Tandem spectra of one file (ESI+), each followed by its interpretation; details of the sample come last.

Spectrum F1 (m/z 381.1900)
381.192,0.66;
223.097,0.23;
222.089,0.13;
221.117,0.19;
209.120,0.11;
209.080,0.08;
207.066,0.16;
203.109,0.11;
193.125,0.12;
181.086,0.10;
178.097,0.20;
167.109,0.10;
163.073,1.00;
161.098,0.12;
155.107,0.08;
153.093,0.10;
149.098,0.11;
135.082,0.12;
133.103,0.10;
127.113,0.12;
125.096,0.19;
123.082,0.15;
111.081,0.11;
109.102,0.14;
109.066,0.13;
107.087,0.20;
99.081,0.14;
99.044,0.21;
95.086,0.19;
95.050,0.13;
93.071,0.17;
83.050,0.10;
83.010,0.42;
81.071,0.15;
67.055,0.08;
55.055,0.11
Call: Tentative composition C20H29O7+. This scan alone may not settle the call. (p = 0.80). RT = 4.2 min.
Peak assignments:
- 55.055 = C4H7+
- 67.055 = C5H7+
- 81.071 = C6H9+
- 83.050 = C5H7O+
- 93.071 = C7H9+
- 95.050 = C6H7O+
- 95.086 = C7H11+
- 99.044 = C5H7O2+
- 99.081 = C6H11O+
- 107.087 = C8H11+
- 109.066 = C7H9O+
- 109.102 = C8H13+
- 111.081 = C7H11O+
- 155.107 = C9H15O2+
- 181.086 = C10H13O3+
- 207.066 = C11H11O4+ loss of C9H18O3
- 209.080 = C11H13O4+ loss of C9H16O3
- 221.117 = C13H17O3+ loss of C7H12O4
- 223.097 = C12H15O4+ loss of C8H14O3
- 381.192 = C20H29O7+ (precursor)

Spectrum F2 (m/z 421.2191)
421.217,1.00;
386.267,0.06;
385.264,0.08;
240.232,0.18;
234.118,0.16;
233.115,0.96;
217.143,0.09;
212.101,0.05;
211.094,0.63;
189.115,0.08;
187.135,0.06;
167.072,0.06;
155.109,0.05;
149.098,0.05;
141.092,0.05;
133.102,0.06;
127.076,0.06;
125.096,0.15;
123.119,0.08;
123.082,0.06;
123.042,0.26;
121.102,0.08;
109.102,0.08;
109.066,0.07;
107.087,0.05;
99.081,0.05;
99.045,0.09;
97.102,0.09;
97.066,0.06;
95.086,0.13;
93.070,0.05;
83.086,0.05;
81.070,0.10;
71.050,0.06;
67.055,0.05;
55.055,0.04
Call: Tentative composition C21H34NaO7+. Another ion of the same compound would help confirm this. (p = 0.85). RT = 4.2 min.
Peak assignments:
- 55.055 = C4H7+
- 67.055 = C5H7+
- 71.050 = C4H7O+
- 81.070 = C6H9+
- 83.086 = C6H11+
- 93.070 = C7H9+
- 95.086 = C7H11+
- 97.066 = C6H9O+
- 97.102 = C7H13+
- 99.045 = C5H7O2+
- 99.081 = C6H11O+
- 107.087 = C8H11+
- 109.102 = C8H13+
- 121.102 = C9H13+
- 123.042 = C5H8NaO2+
- 127.076 = C7H11O2+
- 211.094 = C9H16NaO4+
- 217.143 = C11H21O4+
- 233.115 = C12H18NaO3+ loss of C9H16O4
- 421.217 = C21H34NaO7+ (precursor)

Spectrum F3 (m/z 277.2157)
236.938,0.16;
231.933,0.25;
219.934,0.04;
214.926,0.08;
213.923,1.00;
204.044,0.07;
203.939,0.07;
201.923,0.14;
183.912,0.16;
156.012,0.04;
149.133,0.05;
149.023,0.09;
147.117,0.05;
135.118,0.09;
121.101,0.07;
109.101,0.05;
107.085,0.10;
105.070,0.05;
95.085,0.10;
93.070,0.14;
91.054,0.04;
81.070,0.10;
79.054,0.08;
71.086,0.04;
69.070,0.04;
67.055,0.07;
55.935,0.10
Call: Tentative composition C18H29O2+. Much of the strong signal is not assigned to this ion. RT = 4.1 min

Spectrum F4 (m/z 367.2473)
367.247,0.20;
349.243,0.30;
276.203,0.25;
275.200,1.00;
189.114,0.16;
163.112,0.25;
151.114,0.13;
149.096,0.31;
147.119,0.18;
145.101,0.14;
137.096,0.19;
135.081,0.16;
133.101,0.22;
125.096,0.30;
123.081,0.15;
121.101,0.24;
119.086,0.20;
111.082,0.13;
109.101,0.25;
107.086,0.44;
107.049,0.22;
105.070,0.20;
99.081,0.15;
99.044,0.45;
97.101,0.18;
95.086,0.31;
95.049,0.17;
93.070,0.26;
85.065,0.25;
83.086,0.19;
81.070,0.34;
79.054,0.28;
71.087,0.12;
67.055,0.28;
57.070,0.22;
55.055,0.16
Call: Tentatively the lipid MG 18:4;O (C21H34O5, [M+H]+). (p = 0.67). RT = 4.1 min.
Peak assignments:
- 55.055 = C4H7+
- 57.070 = C4H9+
- 67.055 = C5H7+
- 71.087 = C5H11+
- 79.054 = C6H7+
- 81.070 = C6H9+
- 83.086 = C6H11+
- 85.065 = C5H9O+
- 93.070 = C7H9+
- 95.049 = C6H7O+
- 95.086 = C7H11+
- 97.101 = C7H13+
- 99.044 = C5H7O2+
- 99.081 = C6H11O+
- 105.070 = C8H9+
- 107.049 = C7H7O+
- 107.086 = C8H11+
- 109.101 = C8H13+
- 111.082 = C7H11O+
- 119.086 = C9H11+
- 121.101 = C9H13+
- 133.101 = C10H13+
- 135.081 = C9H11O+
- 137.096 = C9H13O+
- 145.101 = C11H13+
- 149.096 = C10H13O+
- 163.112 = C11H15O+
- 275.200 = C18H27O2+ loss of C3H8O3
- 367.247 = C21H35O5+ (precursor)

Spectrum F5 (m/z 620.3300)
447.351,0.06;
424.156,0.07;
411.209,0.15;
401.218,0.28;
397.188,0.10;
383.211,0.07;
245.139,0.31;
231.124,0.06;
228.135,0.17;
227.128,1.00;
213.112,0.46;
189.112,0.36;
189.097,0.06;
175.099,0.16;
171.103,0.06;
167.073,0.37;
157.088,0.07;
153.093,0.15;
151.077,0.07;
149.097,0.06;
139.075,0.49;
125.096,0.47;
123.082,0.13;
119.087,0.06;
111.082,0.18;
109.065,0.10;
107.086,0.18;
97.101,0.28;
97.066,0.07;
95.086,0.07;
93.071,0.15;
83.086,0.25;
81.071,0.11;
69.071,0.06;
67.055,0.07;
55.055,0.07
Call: Tentative composition C29H50NO13+. (p = 0.66). RT = 4.2 min.
Peak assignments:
- 55.055 = C4H7+
- 67.055 = C5H7+
- 69.071 = C5H9+
- 81.071 = C6H9+
- 83.086 = C6H11+
- 93.071 = C7H9+
- 95.086 = C7H11+
- 97.066 = C6H9O+
- 97.101 = C7H13+
- 107.086 = C8H11+
- 109.065 = C7H9O+
- 111.082 = C7H11O+
- 139.075 = C8H11O2+
- 149.097 = C10H13O+
- 171.103 = C9H15O3+
- 189.112 = C9H17O4+
- 213.112 = C11H17O4+
- 227.128 = C12H19O4+
- 231.124 = C11H19O5+
- 245.139 = C12H21O5+
- 397.188 = C20H29O8+
- 401.218 = C20H33O8+

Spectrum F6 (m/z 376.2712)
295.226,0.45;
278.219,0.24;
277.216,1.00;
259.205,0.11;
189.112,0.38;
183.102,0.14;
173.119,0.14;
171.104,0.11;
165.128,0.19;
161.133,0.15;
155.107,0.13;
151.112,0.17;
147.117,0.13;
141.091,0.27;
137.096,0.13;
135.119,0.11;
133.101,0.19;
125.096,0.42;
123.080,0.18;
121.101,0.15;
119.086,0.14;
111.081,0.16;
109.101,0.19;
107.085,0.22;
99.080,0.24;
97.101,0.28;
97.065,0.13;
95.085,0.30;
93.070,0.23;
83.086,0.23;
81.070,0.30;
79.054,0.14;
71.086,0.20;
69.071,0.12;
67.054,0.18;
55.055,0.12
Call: By mass alone: 161.133 C12H17+, 147.117 C11H15+, 133.101 C10H13+, 121.101 C9H13+, 119.086 C9H11+, 109.101 C8H13+, 107.085 C8H11+, 97.101 C7H13+, 95.085 C7H11+, 93.070 C7H9+, 83.086 C6H11+, 81.070 C6H9+, 79.054 C6H7+, 71.086 C5H11+, 69.071 C5H9+, 67.054 C5H7+, 55.055 C4H7+. Candidate ion formulas, none certain: C19H38NO6+ (95% of fragment height). RT = 4.2 min

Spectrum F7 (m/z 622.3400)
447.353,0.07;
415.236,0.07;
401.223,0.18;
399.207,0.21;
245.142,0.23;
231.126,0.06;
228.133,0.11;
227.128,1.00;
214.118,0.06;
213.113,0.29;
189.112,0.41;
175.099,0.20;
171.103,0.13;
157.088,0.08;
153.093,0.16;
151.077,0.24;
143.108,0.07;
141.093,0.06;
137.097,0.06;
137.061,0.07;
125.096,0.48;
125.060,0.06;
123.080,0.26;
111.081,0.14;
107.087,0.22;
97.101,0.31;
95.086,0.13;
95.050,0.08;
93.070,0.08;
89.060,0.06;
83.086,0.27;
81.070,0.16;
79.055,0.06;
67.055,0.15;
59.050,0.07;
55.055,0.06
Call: By mass alone: 137.097 C9H13O+, 111.081 C7H11O+, 107.087 C8H11+, 97.101 C7H13+, 95.086 C7H11+, 95.050 C6H7O+, 93.070 C7H9+, 89.060 C4H9O2+, 83.086 C6H11+, 81.070 C6H9+, 79.055 C6H7+, 67.055 C5H7+, 59.050 C3H7O+, 55.055 C4H7+. RT = 4.2 min

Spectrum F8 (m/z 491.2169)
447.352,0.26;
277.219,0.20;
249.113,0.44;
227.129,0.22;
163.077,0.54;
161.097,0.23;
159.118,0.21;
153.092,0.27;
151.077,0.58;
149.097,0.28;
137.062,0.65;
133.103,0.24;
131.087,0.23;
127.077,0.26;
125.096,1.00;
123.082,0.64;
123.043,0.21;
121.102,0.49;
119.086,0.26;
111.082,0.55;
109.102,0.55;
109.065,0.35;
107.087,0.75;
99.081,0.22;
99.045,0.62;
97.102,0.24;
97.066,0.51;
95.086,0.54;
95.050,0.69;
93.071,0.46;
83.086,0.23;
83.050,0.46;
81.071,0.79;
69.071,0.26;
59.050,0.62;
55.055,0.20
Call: By mass alone: 159.118 C12H15+, 149.097 C10H13O+, 121.102 C9H13+, 119.086 C9H11+, 111.082 C7H11O+, 109.102 C8H13+, 107.087 C8H11+, 99.081 C6H11O+, 99.045 C5H7O2+, 97.102 C7H13+, 97.066 C6H9O+, 95.086 C7H11+, 95.050 C6H7O+, 93.071 C7H9+, 83.086 C6H11+, 81.071 C6H9+, 69.071 C5H9+, 59.050 C3H7O+, 55.055 C4H7+. RT = 4.2 min

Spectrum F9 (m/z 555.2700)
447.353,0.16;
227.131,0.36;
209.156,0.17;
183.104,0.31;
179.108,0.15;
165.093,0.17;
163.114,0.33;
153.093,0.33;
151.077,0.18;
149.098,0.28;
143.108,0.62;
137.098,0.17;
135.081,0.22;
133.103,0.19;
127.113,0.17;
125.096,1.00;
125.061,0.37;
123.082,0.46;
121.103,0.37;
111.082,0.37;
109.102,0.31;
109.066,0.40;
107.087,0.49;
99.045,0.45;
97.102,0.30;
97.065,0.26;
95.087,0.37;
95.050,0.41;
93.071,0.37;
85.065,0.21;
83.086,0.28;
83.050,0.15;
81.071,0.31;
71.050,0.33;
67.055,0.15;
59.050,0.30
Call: By mass alone: 135.081 C9H11O+, 127.113 C8H15O+, 111.082 C7H11O+, 109.102 C8H13+, 109.066 C7H9O+, 107.087 C8H11+, 99.045 C5H7O2+, 97.102 C7H13+, 97.065 C6H9O+, 95.087 C7H11+, 95.050 C6H7O+, 93.071 C7H9+, 83.086 C6H11+, 81.071 C6H9+, 71.050 C4H7O+, 67.055 C5H7+, 59.050 C3H7O+. RT = 4.2 min

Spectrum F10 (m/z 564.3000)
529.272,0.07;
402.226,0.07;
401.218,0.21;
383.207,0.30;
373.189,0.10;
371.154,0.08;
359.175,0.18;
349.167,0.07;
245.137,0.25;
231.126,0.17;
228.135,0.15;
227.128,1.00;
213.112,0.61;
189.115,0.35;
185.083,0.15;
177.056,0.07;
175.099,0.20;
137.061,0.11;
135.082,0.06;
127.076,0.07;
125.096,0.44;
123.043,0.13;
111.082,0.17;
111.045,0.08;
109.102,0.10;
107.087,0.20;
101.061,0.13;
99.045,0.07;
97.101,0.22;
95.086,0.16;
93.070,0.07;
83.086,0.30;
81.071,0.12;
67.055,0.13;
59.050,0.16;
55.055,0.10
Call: Tentative composition C26H46NO12+. (p = 0.81). RT = 4.1 min.
Peak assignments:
- 55.055 = C4H7+
- 59.050 = C3H7O+
- 67.055 = C5H7+
- 81.071 = C6H9+
- 83.086 = C6H11+
- 93.070 = C7H9+
- 95.086 = C7H11+
- 97.101 = C7H13+
- 99.045 = C5H7O2+
- 101.061 = C5H9O2+
- 107.087 = C8H11+
- 109.102 = C8H13+
- 111.045 = C6H7O2+
- 123.043 = C7H7O2+
- 127.076 = C7H11O2+
- 137.061 = C8H9O2+
- 213.112 = C11H17O4+
- 227.128 = C12H19O4+
- 245.137 = C12H21O5+
- 371.154 = C14H27O11+ loss of C12H19NO
- 373.189 = C18H29O8+ loss of C8H17NO4
- 383.207 = C20H31O7+ loss of C6H15NO5
- 401.218 = C20H33O8+ loss of C6H13NO4
- 402.226 = C23H32NO5+ loss of C3H14O7

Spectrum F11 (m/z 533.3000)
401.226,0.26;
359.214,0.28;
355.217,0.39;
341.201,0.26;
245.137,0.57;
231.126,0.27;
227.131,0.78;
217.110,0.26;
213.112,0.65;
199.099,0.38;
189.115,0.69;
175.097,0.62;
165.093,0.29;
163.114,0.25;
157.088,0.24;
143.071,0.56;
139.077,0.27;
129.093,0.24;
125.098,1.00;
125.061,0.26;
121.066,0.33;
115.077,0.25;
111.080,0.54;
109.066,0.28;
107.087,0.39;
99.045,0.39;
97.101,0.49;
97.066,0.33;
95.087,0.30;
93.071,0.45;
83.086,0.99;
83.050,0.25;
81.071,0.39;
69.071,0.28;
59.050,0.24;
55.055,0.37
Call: By mass alone: 115.077 C6H11O2+, 109.066 C7H9O+, 107.087 C8H11+, 99.045 C5H7O2+, 97.101 C7H13+, 97.066 C6H9O+, 95.087 C7H11+, 93.071 C7H9+, 83.086 C6H11+, 83.050 C5H7O+, 81.071 C6H9+, 69.071 C5H9+, 59.050 C3H7O+, 55.055 C4H7+. RT = 4.2 min

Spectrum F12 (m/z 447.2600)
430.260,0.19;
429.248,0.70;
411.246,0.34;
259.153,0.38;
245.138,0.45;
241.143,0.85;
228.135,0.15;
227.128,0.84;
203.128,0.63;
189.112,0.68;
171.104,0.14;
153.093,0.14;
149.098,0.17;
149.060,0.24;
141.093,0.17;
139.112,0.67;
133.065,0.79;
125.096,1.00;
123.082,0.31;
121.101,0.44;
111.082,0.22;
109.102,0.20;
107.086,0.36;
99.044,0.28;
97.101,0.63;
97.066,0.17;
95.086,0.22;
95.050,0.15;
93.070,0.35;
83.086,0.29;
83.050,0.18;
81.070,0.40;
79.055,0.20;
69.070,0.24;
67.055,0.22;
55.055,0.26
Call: Tentative composition C22H39O9+. RT = 4.2 min.
Peak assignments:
- 55.055 = C4H7+
- 67.055 = C5H7+
- 69.070 = C5H9+
- 79.055 = C6H7+
- 81.070 = C6H9+
- 83.050 = C5H7O+
- 83.086 = C6H11+
- 93.070 = C7H9+
- 95.050 = C6H7O+
- 95.086 = C7H11+
- 97.066 = C6H9O+
- 97.101 = C7H13+
- 99.044 = C5H7O2+
- 107.086 = C8H11+
- 109.102 = C8H13+
- 111.082 = C7H11O+
- 121.101 = C9H13+
- 133.065 = C9H9O+
- 139.112 = C9H15O+
- 149.060 = C9H9O2+
- 189.112 = C9H17O4+
- 203.128 = C10H19O4+
- 227.128 = C12H19O4+
- 241.143 = C13H21O4+
- 245.138 = C12H21O5+
- 259.153 = C13H23O5+ loss of C9H16O4
- 429.248 = C22H37O8+ loss of H2O

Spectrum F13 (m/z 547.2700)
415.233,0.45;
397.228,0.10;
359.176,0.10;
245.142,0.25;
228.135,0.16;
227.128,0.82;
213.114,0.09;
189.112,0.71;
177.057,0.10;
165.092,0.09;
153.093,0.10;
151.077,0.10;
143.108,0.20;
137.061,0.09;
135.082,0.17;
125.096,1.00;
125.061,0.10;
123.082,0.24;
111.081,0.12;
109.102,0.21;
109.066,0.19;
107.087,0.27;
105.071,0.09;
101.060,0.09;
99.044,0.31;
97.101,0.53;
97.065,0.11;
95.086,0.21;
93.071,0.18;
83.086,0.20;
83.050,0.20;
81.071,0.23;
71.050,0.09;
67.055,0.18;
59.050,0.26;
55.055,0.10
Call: By mass alone: 137.061 C8H9O2+, 109.102 C8H13+, 109.066 C7H9O+, 107.087 C8H11+, 105.071 C8H9+, 101.060 C5H9O2+, 97.101 C7H13+, 95.086 C7H11+, 93.071 C7H9+, 83.086 C6H11+, 83.050 C5H7O+, 81.071 C6H9+, 67.055 C5H7+, 59.050 C3H7O+, 55.055 C4H7+. RT = 4.2 min

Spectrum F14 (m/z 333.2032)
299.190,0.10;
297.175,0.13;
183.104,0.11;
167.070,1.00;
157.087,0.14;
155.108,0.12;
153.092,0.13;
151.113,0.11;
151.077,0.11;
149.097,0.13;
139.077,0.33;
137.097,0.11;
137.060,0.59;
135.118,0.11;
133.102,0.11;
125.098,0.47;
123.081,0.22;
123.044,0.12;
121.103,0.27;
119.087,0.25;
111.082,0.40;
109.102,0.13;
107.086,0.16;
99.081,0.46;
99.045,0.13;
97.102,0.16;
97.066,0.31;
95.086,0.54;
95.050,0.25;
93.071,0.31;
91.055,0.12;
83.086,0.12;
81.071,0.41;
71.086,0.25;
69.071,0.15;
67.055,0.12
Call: By mass alone: 153.092 C9H13O2+, 151.113 C10H15O+, 149.097 C10H13O+, 135.118 C10H15+, 133.102 C10H13+, 119.087 C9H11+, 109.102 C8H13+, 107.086 C8H11+, 99.045 C5H7O2+, 97.102 C7H13+, 97.066 C6H9O+, 95.086 C7H11+, 95.050 C6H7O+, 93.071 C7H9+, 91.055 C7H7+, 83.086 C6H11+, 81.071 C6H9+, 71.086 C5H11+, 69.071 C5H9+, 67.055 C5H7+. Candidate ion formulas, none certain: C18H30NaO4+ (78% of fragment height); C20H29O4+ (78% of fragment height). RT = 4.1 min

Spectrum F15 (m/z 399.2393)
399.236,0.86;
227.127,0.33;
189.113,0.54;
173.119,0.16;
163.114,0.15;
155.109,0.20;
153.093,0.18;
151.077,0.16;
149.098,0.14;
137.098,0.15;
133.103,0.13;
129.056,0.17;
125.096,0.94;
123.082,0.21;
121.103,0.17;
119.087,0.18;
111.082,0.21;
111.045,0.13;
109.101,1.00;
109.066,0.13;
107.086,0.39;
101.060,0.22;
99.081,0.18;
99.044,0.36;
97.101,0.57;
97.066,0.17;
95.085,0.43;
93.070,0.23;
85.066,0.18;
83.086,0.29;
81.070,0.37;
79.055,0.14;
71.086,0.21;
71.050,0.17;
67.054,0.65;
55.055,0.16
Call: Tentative composition C21H35O7+. This scan alone may not settle the call. (p = 0.75). RT = 4.2 min.
Peak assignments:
- 55.055 = C4H7+
- 67.054 = C5H7+
- 71.050 = C4H7O+
- 71.086 = C5H11+
- 79.055 = C6H7+
- 81.070 = C6H9+
- 83.086 = C6H11+
- 85.066 = C5H9O+
- 93.070 = C7H9+
- 95.085 = C7H11+
- 97.066 = C6H9O+
- 97.101 = C7H13+
- 99.044 = C5H7O2+
- 99.081 = C6H11O+
- 101.060 = C5H9O2+
- 107.086 = C8H11+
- 109.066 = C7H9O+
- 109.101 = C8H13+
- 111.045 = C6H7O2+
- 119.087 = C9H11+
- 189.113 = C9H17O4+
- 227.127 = C12H19O4+ loss of C9H16O3
- 399.236 = C21H35O7+ (precursor)

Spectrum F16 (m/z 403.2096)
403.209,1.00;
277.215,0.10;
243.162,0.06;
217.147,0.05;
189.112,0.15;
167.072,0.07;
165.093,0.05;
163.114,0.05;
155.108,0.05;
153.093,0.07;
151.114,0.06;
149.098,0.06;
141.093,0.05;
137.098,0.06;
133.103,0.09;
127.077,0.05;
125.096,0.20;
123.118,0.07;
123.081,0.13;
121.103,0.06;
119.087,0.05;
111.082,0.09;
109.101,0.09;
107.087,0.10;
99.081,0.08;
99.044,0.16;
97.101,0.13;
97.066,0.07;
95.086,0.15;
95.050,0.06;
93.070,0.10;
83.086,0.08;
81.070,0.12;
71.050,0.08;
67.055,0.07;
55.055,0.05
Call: Tentatively the lipid MG 18:5;O2 (C21H32O6, [M+Na]+). Another ion of the same compound would help confirm this. (p = 0.68). RT = 4.1 min.
Peak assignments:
- 55.055 = C4H7+
- 67.055 = C5H7+
- 71.050 = C4H7O+
- 81.070 = C6H9+
- 83.086 = C6H11+
- 93.070 = C7H9+
- 95.050 = C6H7O+
- 95.086 = C7H11+
- 97.066 = C6H9O+
- 97.101 = C7H13+
- 99.044 = C5H7O2+
- 99.081 = C6H11O+
- 107.087 = C8H11+
- 109.101 = C8H13+
- 119.087 = C9H11+
- 189.112 = C9H17O4+
- 403.209 = C21H32NaO6+ (precursor)

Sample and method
Source: Homo sapiens
Instrument: Q Exactive
Preparation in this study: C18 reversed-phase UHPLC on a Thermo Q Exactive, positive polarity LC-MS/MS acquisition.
Method: C18 RP-UHPLC, positive mode, Q Exactive
Material: feces
Dataset: ONR HumanStudy
Tags: Sleep
